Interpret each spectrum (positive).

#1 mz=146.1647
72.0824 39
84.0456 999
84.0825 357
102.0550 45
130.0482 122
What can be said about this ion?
Tentative composition C7H20N3+. This spectrum alone may not be enough to confirm it. Much of the strong signal is not assigned to this ion. Observed at 0.2 min.

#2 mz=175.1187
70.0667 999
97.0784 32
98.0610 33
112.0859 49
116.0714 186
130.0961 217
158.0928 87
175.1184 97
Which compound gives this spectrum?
Tentative composition C6H15N4O2+. This spectrum alone may not be enough to confirm it. Much of the strong signal is not assigned to this ion. Observed at 0.2 min.

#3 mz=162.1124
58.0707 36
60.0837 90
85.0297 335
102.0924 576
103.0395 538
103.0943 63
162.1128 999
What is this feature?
Tentative composition C7H16NO3+. A better scan would help confirm this. Observed at 0.3 min.
Fragment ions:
162.1128 C7H16NO3+ precursor
103.0395 C4H7O3+ (C3H9N lost)
102.0924 C5H12NO+ (C2H4O2 lost)

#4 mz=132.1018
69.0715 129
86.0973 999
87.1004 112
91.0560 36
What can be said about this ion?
Tentatively Leucine, CC(C)CC(N)C(=O)O or a related isomer (C6H13NO2, [M+H]+). Likely class: Carboxylic acids and derivatives. Observed at 0.4 min.
Fragment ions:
86.0973 C5H12N+ (CH2O2 lost)
Possible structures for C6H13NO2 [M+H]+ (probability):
Leucine, CC(C)CC(N)C(=O)O, p=56%
Isoleucine, CCC(C)C(N)C(=O)O, p=8%
not listed, p=36%

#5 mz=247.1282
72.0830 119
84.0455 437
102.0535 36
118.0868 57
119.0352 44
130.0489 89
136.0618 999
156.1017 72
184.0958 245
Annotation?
Tentative composition C10H19N2O5+. A better scan would help confirm this. Observed at 0.5 min.

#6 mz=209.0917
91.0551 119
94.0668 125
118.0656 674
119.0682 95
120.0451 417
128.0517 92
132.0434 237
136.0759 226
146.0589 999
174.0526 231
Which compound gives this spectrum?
Tentative composition C10H13N2O3+. This ion alone may not settle the call. Observed at 0.5 min.

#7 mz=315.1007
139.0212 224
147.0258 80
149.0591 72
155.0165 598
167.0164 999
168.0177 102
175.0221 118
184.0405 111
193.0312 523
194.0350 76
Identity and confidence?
Tentative composition C13H19N2O5S+. Observed at 0.6 min.
Fragment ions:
193.0312 C10H9O2S+
175.0221 C10H7OS+
167.0164 C8H7O2S+
155.0165 C7H7O2S+
149.0591 C9H9O2+
147.0258 C9H7S+
139.0212 C7H7OS+
Possible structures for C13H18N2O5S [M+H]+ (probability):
CC(=O)NCCc1cc(O)c(O)c(SCC(N)C(=O)O)c1 (in silico), p=15%
not listed, p=85%

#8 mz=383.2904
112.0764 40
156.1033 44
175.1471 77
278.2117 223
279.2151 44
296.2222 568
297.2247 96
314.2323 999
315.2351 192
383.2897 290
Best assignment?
Tentative formulas, best first: C21H39N2O4+ (score 0.57, explains 54%). If right, neutral C21H38N2O4, [M+H]+. Assuming C21H39N2O4+: peaks explained: 314.2323 C17H32NO4+, 296.2222 C17H30NO3+, 278.2117 C17H28NO2+. Observed at 3.6 min.

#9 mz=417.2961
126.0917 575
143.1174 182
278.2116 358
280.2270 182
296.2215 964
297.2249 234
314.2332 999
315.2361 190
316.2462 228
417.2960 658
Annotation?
Tentative composition C21H41N2O6+. Observed at 3.6 min.
Fragment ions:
417.2960 C21H41N2O6+ precursor
314.2332 C17H32NO4+
296.2215 C17H30NO3+
280.2270 C17H30NO2+
143.1174 C7H15N2O+
126.0917 C7H12NO+

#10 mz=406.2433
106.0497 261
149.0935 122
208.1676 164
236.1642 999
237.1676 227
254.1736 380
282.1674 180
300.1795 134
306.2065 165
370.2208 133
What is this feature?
Low-mass fragments fit 106.0497 C3H8NO3+. Observed at 4.0 min.

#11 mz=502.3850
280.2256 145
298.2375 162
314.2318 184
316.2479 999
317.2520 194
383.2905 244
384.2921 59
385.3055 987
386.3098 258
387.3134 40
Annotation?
Tentative formulas, best first: C26H52N3O6+ (score 0.30, explains 61%). Observed at 4.0 min.

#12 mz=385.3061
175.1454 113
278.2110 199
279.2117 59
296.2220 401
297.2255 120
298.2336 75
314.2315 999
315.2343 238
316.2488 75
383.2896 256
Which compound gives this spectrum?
Tentative formulas, best first: C21H41N2O4+ (score 0.53, explains 51%). If right, neutral C21H40N2O4, [M+H]+. Assuming C21H41N2O4+: peaks explained: 316.2488 C17H34NO4+, 314.2315 C17H32NO4+, 296.2220 C17H30NO3+. Observed at 4.0 min.

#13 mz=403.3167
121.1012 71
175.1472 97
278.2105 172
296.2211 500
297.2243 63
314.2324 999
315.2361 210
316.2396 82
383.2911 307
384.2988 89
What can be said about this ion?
Low-mass fragments fit 121.1012 C9H13+. Tentative formulas, best first: C21H43N2O5+ (score 0.24, explains 44%). Observed at 4.1 min.

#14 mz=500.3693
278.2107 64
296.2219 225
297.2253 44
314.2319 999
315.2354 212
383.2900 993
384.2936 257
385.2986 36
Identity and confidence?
Tentative formulas, best first: C26H50N3O6+ (score 0.26, explains 67%). Observed at 4.1 min.

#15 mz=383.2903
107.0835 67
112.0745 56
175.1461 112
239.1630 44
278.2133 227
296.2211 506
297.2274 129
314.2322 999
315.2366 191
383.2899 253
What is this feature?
Tentative formulas, best first: C21H39N2O4+ (score 0.31, explains 36%). Observed at 4.1 min.

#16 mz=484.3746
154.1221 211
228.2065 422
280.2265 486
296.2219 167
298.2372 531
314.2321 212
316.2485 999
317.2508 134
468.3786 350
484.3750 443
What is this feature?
Tentative formulas, best first: C26H50N3O5+ (score 0.66, explains 79%). If right, neutral C26H49N3O5, [M+H]+. Assuming C26H50N3O5+: fragment formulas: 316.2485 C17H34NO4+, 314.2321 C17H32NO4+, 298.2372 C17H32NO3+, 296.2219 C17H30NO3+, 280.2265 C17H30NO2+, 228.2065 C12H26N3O+, 154.1221 C9H16NO+. Observed at 4.2 min.

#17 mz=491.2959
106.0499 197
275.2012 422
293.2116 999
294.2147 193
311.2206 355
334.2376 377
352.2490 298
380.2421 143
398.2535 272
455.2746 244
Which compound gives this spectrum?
Losses from the precursor: 2 H2O to 455.2746. Low-mass fragments fit 106.0499 C3H8NO3+. Observed at 4.2 min.

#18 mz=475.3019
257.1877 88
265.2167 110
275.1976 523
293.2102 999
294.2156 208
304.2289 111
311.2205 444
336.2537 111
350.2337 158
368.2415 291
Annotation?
No annotation. Observed at 4.4 min.

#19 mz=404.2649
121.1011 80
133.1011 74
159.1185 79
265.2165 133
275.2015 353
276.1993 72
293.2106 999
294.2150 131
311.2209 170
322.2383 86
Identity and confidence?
Tentative composition C20H38NO7+. Observed at 4.7 min.
Fragment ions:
322.2383 C19H32NO3+ (CH6O4 lost)
311.2209 C18H31O4+ (C2H7NO3 lost)
293.2106 C18H29O3+
275.2015 C18H27O2+
265.2165 C17H29O2+
133.1011 C10H13+
121.1011 C9H13+

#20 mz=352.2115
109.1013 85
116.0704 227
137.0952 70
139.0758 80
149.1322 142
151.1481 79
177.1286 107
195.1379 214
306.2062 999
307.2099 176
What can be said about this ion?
C19H30NO5+; most likely C19H29NO5 as [M+H]+. No structure assigned. Observed at 5.3 min.
Fragment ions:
306.2062 C18H28NO3+ (CH2O2 lost)
195.1379 C12H19O2+
151.1481 C11H19+
149.1322 C11H17+
139.0758 C8H11O2+
116.0704 C5H10NO2+
109.1013 C8H13+

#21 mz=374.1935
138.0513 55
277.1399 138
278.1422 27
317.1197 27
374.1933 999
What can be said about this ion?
The ion is C19H29NNaO5+. This ion alone may not settle the call. Observed at 5.3 min.

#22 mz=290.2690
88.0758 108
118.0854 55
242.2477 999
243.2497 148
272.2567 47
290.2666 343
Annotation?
C16H36NO3+; most likely C16H35NO3 as [M+H]+. No structure assigned. Likely class: Organonitrogen compounds. Observed at 5.8 min.
Fragment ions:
290.2666 C16H36NO3+ precursor
242.2477 C15H32NO+ (CH4O2 lost)
118.0854 C5H12NO2+
88.0758 C4H10NO+
Possible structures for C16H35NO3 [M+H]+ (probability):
N,N-bis(2-hydroxyethyl)dodecan-1-amine oxide, CCCCCCCCCCCC[N+]([O-])(CCO)CCO, p=46%
not listed, p=54%

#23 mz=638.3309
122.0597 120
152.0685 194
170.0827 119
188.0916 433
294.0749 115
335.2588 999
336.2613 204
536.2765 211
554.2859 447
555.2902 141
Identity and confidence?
Tentatively Hexosyl LPE 18:3, CCC=CCC=CCC=CCCCCCCCC(=O)OC(CO)COP(=O)(O)OCCNC1OC(CO)C(O)C(O)C1O or a related isomer (C29H52NO12P, [M+H]+). Likely class: Glycerophospholipids. Observed at 6.3 min.
Fragment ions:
536.2765 C28H43NO7P+
335.2588 C21H35O3+
188.0916 C8H14NO4+
122.0597 C7H8NO+
Possible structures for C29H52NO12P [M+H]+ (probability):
Hexosyl LPE 18:3, CCC=CCC=CCC=CCCCCCCCC(=O)OC(CO)COP(=O)(O)OCCNC1OC(CO)C(O)C(O)C1O, p=19%
CCC=CCC=CCC=CCCCCCCCC(=O)OCC(O)COP(=O)(O)OCCNCC1(O)OCC(O)C(O)C1O (in silico), p=7%
CCC=CCC=CCC=CCCCCCCCC(=O)OC(CO)COP(=O)(O)OCCNCC1(O)OCC(O)C(O)C1O (in silico), p=4%
not listed, p=70%

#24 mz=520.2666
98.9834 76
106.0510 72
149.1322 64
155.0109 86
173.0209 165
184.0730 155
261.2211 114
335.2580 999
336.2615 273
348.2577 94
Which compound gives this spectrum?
Probably LPS 18:3, C24H42NO9P, as [M+H]+. Observed at 6.4 min.
Fragment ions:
335.2580 C21H35O3+
261.2211 C18H29O+
184.0730 C5H15NO4P+
173.0209 C3H10O6P+
155.0109 C3H8O5P+
149.1322 C11H17+
98.9834 H4O4P+

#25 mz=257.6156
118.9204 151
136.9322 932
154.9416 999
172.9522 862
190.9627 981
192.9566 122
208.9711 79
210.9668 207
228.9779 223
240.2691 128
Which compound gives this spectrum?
Reads as inorganic or metal-containing ion. Observed at 6.5 min.

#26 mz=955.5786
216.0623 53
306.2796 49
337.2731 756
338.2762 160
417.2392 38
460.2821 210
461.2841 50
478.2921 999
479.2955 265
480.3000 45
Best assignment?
Tentative composition C46H89N2O14P2+. Likely class: Glycerophospholipids. Observed at 6.8 min.
Fragment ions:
478.2921 C23H45NO7P+
460.2821 C23H43NO6P+
337.2731 C21H37O3+
306.2796 C20H36NO+
216.0623 C5H15NO6P+

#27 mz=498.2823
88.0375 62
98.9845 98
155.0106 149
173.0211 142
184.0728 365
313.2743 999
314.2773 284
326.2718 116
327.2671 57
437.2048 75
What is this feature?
Probably LPS 16:0, C22H44NO9P, as [M+H]+. Observed at 6.9 min.
Fragment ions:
313.2743 C19H37O3+
184.0728 C5H15NO4P+
173.0211 C3H10O6P+
155.0106 C3H8O5P+
98.9845 H4O4P+

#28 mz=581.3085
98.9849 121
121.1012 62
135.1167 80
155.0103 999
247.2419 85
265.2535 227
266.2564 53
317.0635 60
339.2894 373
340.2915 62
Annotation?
Tentatively the lipid LPI 18:1 (C27H51O12P, [M+H-H2O]+). Observed at 6.9 min.
Fragment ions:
339.2894 C21H39O3+
317.0635 C9H18O10P+
265.2535 C18H33O+
247.2419 C18H31+
155.0103 C3H8O5P+
135.1167 C10H15+
121.1012 C9H13+
98.9849 H4O4P+

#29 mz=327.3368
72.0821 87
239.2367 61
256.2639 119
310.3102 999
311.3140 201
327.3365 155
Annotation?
C20H43N2O+; most likely C20H42N2O as [M+H]+. No structure assigned. Likely class: Fatty Acyls. Observed at 6.9 min.
Fragment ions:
327.3365 C20H43N2O+ precursor
310.3102 C20H40NO+ (NH3 lost)
256.2639 C16H34NO+ (C4H9N lost)
239.2367 C16H31O+ (C4H12N2 lost)
Possible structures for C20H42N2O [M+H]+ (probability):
palmitoylputrescine, CCCCCCCCCCCCCCCC(=O)NCCCCN, p=30%
N-(2-aminoethyl)octadecanamide, CCCCCCCCCCCCCCCCCC(=O)NCCN, p=4%
not listed, p=66%

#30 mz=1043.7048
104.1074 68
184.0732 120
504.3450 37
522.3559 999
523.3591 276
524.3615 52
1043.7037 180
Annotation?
The ion is C52H105N2O14P2+. Much of the strong signal is not assigned to this ion. Observed at 7.2 min.

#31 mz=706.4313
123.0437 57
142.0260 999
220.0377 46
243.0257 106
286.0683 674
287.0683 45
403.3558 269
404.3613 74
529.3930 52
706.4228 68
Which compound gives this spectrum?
C42H60NO8+; most likely C21H28O4 as [2M+NH4]+. No structure assigned. This ion alone may not settle the call. Observed at 7.3 min.
Fragment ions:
403.3558 C27H47O2+
286.0683 C12H14O8+•
142.0260 C6H6O4+•
123.0437 C7H7O2+

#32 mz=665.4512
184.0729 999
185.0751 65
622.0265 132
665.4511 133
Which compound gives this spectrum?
Tentatively CCCCCCCCCCCCCCCC(=O)OCC(COP(=O)([O-])OCC[N+](C)(C)C)OC(=O)CCCCCCCC(N)=O or a related isomer (C33H65N2O9P, [M+H]+). Likely class: Glycerophospholipids. Observed at 7.8 min.
Fragment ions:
665.4511 C33H66N2O9P+ precursor
184.0729 C5H15NO4P+
Possible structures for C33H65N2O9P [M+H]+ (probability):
CCCCCCCCCCCCCCCC(=O)OCC(COP(=O)([O-])OCC[N+](C)(C)C)OC(=O)CCCCCCCC(N)=O, p=43%
not listed, p=57%

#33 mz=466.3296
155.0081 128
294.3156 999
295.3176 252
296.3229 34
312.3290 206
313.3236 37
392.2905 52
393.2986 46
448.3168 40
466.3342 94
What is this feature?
Tentatively the lipid LPE O-18:1 (C23H48NO6P, [M+H]+). This ion alone may not settle the call. Observed at 7.8 min.
Fragment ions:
466.3342 C23H49NO6P+ precursor
294.3156 C20H40N+

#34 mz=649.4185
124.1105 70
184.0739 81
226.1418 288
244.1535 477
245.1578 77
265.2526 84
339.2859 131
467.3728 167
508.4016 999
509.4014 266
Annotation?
Tentative composition C32H62N2O9P+. This ion alone may not settle the call. Observed at 7.8 min.
Fragment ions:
509.4014 C30H56NO3P+•
508.4016 C30H54NO5+
467.3728 C28H51O5+
265.2526 C18H33O+
244.1535 C12H22NO4+
184.0739 C5H15NO4P+

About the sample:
Source given for the study: food metagenome
Mass spectrometer: maXis
Food type: Worm
Method: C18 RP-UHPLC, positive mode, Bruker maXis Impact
Extract: ethanol
Material: wax worm (center piece)
Setting: food
Study: GFOP - Food subset - Ion Identity Networking
